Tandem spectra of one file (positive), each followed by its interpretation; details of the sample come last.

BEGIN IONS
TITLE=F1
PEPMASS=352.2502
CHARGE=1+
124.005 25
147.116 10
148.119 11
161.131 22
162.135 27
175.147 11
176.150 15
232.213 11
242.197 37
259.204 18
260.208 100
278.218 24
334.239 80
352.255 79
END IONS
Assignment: Neutral losses: H2O to 334.239. By mass alone: 161.131 C12H17+, 147.116 C11H15+. No confident formula. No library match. It comes off at 8.7 min.

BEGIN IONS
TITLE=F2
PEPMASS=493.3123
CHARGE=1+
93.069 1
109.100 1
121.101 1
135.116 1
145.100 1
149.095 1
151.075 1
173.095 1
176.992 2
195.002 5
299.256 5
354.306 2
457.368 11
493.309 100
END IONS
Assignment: Tentative composition C26H46NaO7+. A better scan would help confirm this. It comes off at 9.6 min.

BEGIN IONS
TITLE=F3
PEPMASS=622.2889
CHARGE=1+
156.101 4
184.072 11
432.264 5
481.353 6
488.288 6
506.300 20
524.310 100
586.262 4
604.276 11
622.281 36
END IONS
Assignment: Neutral losses: H2O to 604.276, H3PO4 to 524.310. No confident formula. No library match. It comes off at 9.3 min.

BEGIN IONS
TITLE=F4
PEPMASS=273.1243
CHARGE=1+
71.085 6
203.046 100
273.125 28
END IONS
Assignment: Tentative composition C15H22KO2+. Another ion of the same compound would help confirm this. Confidence 0.88. It comes off at 8.8 min.
Annotated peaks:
71.085 C5H11+
203.046 C10H12KO2+ (loss of C5H10)
273.125 precursor

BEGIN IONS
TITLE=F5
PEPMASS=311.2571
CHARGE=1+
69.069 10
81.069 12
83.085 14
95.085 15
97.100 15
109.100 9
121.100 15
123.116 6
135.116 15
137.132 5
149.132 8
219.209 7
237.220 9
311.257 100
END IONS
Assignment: Ion C19H35O3+, likely [M+H-H2O]+ of C19H36O4; structure open. Confidence 0.88. It comes off at 9.3 min.
Annotated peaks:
69.069 C5H9+
81.069 C6H9+
83.085 C6H11+
95.085 C7H11+
97.100 C7H13+
109.100 C8H13+
121.100 C9H13+
123.116 C9H15+
135.116 C10H15+
137.132 C10H17+
149.132 C11H17+
219.209 C16H27+ (loss of C3H8O3)
237.220 C16H29O+ (loss of C3H6O2)
311.257 precursor

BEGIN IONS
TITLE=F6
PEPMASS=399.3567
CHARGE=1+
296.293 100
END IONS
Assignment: Likely pendecamaine, CCCCCCCCCCCCCCCC(=O)NCCC[N+](C)(C)CC(=O)[O-] or a close isomer (C23H46N2O3, [M+H]+). Confidence 0.79. It comes off at 9.2 min.
Structure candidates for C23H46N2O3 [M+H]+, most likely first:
0.79 pendecamaine, CCCCCCCCCCCCCCCC(=O)NCCC[N+](C)(C)CC(=O)[O-]
0.21 none of these
Annotated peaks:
296.293 C19H38NO+

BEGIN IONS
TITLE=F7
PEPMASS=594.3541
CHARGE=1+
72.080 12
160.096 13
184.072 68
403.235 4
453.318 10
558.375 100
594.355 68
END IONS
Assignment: Neutral losses: HCl to 558.375. By mass alone: 160.096 C7H14NO3+, 72.080 C4H10N+. No confident formula. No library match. It comes off at 9.5 min.

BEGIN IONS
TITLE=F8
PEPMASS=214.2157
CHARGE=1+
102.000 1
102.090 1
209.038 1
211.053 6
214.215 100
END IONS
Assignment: Ion formula C13H28NO+; adduct and structure open. A better scan would help confirm this. It comes off at 9.4 min.

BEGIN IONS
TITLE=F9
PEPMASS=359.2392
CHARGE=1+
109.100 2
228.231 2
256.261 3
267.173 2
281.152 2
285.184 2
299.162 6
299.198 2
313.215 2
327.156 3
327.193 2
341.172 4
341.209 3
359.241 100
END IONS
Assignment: By mass alone: 109.100 C8H13+. No confident formula. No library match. It comes off at 8.9 min.

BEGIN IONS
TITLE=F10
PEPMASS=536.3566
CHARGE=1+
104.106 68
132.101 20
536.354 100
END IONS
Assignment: Tentative composition C30H50NO7+. A better scan would help confirm this. Confidence 0.81. It comes off at 8.7 min.
Annotated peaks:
104.106 C5H14NO+
132.101 C6H14NO2+
536.354 precursor

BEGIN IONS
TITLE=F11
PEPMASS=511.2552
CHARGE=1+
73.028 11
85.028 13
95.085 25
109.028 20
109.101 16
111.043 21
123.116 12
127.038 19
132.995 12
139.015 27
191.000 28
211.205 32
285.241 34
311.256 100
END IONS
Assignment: Likely the lipid SQMG 14:0 (C23H44O11S, [M+H-H2O]+). A better scan would help confirm this. Confidence 0.71. It comes off at 8.8 min.
Annotated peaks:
73.028 C3H5O2+
85.028 C4H5O2+
95.085 C7H11+
109.028 C6H5O2+
109.101 C8H13+
111.043 C6H7O2+
123.116 C9H15+
127.038 C6H7O3+
132.995 C4H5O3S+
191.000 C6H7O5S+
211.205 C14H27O+
285.241 C17H33O3+
311.256 C19H35O3+

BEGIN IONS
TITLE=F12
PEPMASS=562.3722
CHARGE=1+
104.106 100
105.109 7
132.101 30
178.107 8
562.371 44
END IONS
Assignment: Tentatively LDGCC 22:6, CCC=CCC=CCC=CCC=CCC=CCC=CCCC(=O)OCC(O)COC(OCC[N+](C)(C)C)C(=O)[O-] or a related isomer (C32H51NO7, [M+H]+). Confidence 0.66. It comes off at 8.8 min.
Structure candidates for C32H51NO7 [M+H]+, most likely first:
0.66 LDGCC 22:6, CCC=CCC=CCC=CCC=CCC=CCC=CCCC(=O)OCC(O)COC(OCC[N+](C)(C)C)C(=O)[O-]
0.03 CCC=CCC=CCC=CCC=CCC=CCC=CCCC(=O)OC(CO)COC(OCC[N+](C)(C)C)C(=O)[O-] (in silico)
0.31 none of these
Annotated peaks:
104.106 C5H14NO+
132.101 C6H14NO2+
178.107 C7H16NO4+
562.371 precursor

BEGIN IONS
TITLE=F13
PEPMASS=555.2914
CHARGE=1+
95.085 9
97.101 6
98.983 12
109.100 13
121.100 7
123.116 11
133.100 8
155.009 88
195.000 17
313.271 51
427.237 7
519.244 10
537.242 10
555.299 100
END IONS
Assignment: By mass alone: 133.100 C10H13+, 123.116 C9H15+, 109.100 C8H13+, 97.101 C7H13+, 95.085 C7H11+. No confident formula. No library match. It comes off at 9.6 min.

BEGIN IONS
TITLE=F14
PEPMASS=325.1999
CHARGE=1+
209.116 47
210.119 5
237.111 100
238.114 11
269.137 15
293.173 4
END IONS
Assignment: Ion C18H29O5+, likely [M+H]+ of C18H28O5; structure open. Confidence 0.82. It comes off at 9.1 min.
Annotated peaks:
209.116 C12H17O3+
237.111 C13H17O4+ (loss of C5H12O)
269.137 C14H21O5+ (loss of C4H8)
293.173 C17H25O4+ (loss of CH4O)

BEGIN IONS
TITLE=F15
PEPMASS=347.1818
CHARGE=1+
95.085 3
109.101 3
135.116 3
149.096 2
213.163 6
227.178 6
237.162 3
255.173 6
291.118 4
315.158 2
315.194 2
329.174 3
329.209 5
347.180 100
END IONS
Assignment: Tentative composition C18H28NaO5+. Confidence 0.65. It comes off at 9.1 min.
Annotated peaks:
95.085 C7H11+
109.101 C8H13+
135.116 C10H15+
149.096 C10H13O+
213.163 C16H21+
227.178 C17H23+
255.173 C18H23O+ (loss of H5NaO4)
291.118 C14H20NaO5+ (loss of C4H8)
347.180 precursor

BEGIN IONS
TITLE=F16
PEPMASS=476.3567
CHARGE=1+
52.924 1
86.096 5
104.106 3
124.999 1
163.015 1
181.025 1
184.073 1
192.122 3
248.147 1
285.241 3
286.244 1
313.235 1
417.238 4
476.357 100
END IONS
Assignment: Tentative composition C25H50NO7+. A better scan would help confirm this. Confidence 0.71. It comes off at 8.8 min.
Structure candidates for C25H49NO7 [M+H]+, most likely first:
0.29 CCCCCCCCCCCCCCC(=O)OCC(O)COC(OCC[N+](C)(C)C)C(=O)[O-]
0.71 none of these
Annotated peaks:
86.096 C5H12N+
104.106 C5H14NO+
192.122 C8H18NO4+
248.147 C11H22NO5+
285.241 C17H33O3+
313.235 C18H33O4+
476.357 precursor

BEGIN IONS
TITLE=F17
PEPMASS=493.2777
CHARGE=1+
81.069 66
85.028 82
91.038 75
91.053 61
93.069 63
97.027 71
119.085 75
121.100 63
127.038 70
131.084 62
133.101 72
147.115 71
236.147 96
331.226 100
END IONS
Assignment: Ion formula C27H41O8+; adduct and structure open. Confidence 0.97. It comes off at 8.6 min.
Annotated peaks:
81.069 C6H9+
85.028 C4H5O2+
91.038 C3H7O3+
91.053 C7H7+
93.069 C7H9+
97.027 C5H5O2+
119.085 C9H11+
121.100 C9H13+
127.038 C6H7O3+
131.084 C10H11+
133.101 C10H13+
147.115 C11H15+

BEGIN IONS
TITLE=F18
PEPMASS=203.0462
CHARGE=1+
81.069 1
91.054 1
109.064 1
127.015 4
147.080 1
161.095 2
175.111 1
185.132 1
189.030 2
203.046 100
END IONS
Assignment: Tentative composition C8H12O4P+. Confidence 0.54. It comes off at 8.8 min.
Structure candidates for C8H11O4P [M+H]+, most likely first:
0.47 dimethyl phenyl phosphate, COP(=O)(OC)Oc1ccccc1
0.53 none of these
Annotated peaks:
81.069 C6H9+
91.054 C7H7+
109.064 C7H9O+ (loss of CH3O3P)
127.015 C2H8O4P+ (loss of C6H4)
189.030 C7H10O4P+ (loss of CH2)
203.046 precursor

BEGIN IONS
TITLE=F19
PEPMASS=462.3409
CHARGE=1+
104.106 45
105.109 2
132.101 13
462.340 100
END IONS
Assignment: Tentatively LDGCC 14:0, CCCCCCCCCCCCCC(=O)OCC(O)COC(OCC[N+](C)(C)C)C(=O)[O-] or a related isomer (C24H47NO7, [M+H]+). Confidence 0.63. It comes off at 8.6 min.
Structure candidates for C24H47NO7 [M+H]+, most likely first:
0.63 LDGCC 14:0, CCCCCCCCCCCCCC(=O)OCC(O)COC(OCC[N+](C)(C)C)C(=O)[O-]
0.37 none of these
Annotated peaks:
104.106 C5H14NO+
132.101 C6H14NO2+
462.340 precursor

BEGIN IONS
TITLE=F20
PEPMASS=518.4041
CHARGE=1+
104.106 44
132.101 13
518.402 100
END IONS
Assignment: Tentatively LDGCC 18:0, CCCCCCCCCCCCCCCCCC(=O)OCC(O)COC(OCC[N+](C)(C)C)C(=O)[O-] or a related isomer (C28H55NO7, [M+H]+). Confidence 0.61. It comes off at 9.6 min.
Structure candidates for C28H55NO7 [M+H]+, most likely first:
0.61 LDGCC 18:0, CCCCCCCCCCCCCCCCCC(=O)OCC(O)COC(OCC[N+](C)(C)C)C(=O)[O-]
0.39 none of these
Annotated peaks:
104.106 C5H14NO+
132.101 C6H14NO2+
518.402 precursor

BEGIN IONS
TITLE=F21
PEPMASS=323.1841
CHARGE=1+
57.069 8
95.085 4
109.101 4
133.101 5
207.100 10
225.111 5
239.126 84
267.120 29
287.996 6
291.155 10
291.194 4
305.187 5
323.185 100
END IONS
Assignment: Tentative composition C18H27O5+. Confidence 0.80. It comes off at 9.7 min.
Annotated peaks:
57.069 C4H9+
95.085 C7H11+
109.101 C8H13+
133.101 C10H13+
207.100 C12H15O3+
225.111 C12H17O4+ (loss of C6H10O)
239.126 C13H19O4+ (loss of C5H8O)
267.120 C14H19O5+ (loss of C4H8)
323.185 precursor

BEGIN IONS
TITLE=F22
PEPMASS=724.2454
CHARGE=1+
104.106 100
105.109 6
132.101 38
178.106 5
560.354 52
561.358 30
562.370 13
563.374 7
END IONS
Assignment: By mass alone: 132.101 C6H14NO2+, 104.106 C5H14NO+. No confident formula. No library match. It comes off at 9.1 min.

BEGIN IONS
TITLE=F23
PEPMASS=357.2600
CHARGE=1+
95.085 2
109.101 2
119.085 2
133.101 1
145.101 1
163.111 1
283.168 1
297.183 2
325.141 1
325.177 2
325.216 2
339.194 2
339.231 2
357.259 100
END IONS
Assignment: Ion formula C18H38NaO5+; adduct and structure open. Another ion of the same compound would help confirm this. It comes off at 9.5 min.

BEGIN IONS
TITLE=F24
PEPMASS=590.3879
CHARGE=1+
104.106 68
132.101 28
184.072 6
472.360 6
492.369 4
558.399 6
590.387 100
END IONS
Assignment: By mass alone: 132.101 C6H14NO2+, 104.106 C5H14NO+. No confident formula. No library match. It comes off at 9.2 min.

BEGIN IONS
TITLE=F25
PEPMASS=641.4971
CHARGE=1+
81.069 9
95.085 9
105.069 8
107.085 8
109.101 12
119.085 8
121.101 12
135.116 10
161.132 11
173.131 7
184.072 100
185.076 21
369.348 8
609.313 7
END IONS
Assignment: By mass alone: 173.131 C13H17+, 161.132 C12H17+, 135.116 C10H15+, 121.101 C9H13+, 119.085 C9H11+, 109.101 C8H13+, 107.085 C8H11+, 105.069 C8H9+, 95.085 C7H11+, 81.069 C6H9+. No confident formula. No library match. It comes off at 9.1 min.

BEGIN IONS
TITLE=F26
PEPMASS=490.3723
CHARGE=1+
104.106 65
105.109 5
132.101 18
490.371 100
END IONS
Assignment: Likely LDGCC 16:0, CCCCCCCCCCCCCCCC(=O)OCC(O)COC(OCC[N+](C)(C)C)C(=O)[O-] or a close isomer (C26H51NO7, [M+H]+). Confidence 0.84. It comes off at 9.1 min.
Structure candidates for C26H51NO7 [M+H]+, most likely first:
0.84 LDGCC 16:0, CCCCCCCCCCCCCCCC(=O)OCC(O)COC(OCC[N+](C)(C)C)C(=O)[O-]
0.16 none of these
Annotated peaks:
104.106 C5H14NO+
132.101 C6H14NO2+
490.371 precursor

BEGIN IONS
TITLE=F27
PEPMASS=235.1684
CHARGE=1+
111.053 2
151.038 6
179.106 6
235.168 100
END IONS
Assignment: Ion C15H23O2+, likely [M+H]+ of C15H22O2; structure open. It comes off at 9.7 min.

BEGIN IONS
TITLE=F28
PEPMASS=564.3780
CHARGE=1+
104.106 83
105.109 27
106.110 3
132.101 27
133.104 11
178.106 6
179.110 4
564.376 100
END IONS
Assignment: By mass alone: 132.101 C6H14NO2+, 104.106 C5H14NO+. No confident formula. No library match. It comes off at 8.8 min.

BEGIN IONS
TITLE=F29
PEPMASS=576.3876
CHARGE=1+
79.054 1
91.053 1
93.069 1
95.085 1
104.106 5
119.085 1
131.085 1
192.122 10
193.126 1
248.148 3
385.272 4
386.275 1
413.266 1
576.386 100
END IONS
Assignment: Tentative composition C33H54NO7+. Confidence 0.82. It comes off at 9.0 min.
Annotated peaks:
79.054 C6H7+
91.053 C7H7+
93.069 C7H9+
95.085 C7H11+
104.106 C5H14NO+
119.085 C9H11+
131.085 C10H11+
192.122 C8H18NO4+
248.148 C11H22NO5+
385.272 C25H37O3+
413.266 C26H37O4+
576.386 precursor

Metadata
Source given for the study: environmental samples
Mass spectrometer: LTQ Orbitrap Elite
This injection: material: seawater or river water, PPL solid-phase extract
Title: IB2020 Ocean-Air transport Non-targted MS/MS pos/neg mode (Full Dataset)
